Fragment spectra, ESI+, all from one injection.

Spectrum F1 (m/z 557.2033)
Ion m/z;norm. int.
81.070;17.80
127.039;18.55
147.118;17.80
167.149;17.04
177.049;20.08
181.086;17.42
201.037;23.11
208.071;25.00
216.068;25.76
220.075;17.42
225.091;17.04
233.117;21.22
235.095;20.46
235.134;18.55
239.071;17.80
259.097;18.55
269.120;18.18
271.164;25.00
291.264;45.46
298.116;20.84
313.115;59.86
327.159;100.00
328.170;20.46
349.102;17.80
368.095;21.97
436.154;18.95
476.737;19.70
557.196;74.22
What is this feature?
Fragments with one fitting formula: 127.039 C6H7O3+, 81.070 C6H9+. Observed at 4.3 min.

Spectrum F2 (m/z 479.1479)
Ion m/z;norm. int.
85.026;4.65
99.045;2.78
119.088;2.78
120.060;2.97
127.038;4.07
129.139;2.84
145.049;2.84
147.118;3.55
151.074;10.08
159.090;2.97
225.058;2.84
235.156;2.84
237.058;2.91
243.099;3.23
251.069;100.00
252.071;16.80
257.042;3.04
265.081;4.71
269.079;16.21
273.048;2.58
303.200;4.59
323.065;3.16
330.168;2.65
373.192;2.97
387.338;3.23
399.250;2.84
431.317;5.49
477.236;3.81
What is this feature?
Composition C28H24NaO6+; not identified further. A better scan would help confirm this. Observed at 4.3 min.

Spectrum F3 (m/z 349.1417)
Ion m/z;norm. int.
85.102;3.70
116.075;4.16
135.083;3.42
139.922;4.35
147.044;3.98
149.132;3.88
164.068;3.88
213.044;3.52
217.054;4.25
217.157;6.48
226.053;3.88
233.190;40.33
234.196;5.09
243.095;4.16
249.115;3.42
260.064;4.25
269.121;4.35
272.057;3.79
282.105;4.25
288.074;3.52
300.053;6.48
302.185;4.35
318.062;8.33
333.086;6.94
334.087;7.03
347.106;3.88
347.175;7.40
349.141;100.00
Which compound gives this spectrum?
Composition C20H22NaO4+; not identified further. This ion alone may not settle the call. Observed at 4.3 min.

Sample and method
Sample origin: Citrus sinensis
Mass spectrometer: maXis 4G
Preparation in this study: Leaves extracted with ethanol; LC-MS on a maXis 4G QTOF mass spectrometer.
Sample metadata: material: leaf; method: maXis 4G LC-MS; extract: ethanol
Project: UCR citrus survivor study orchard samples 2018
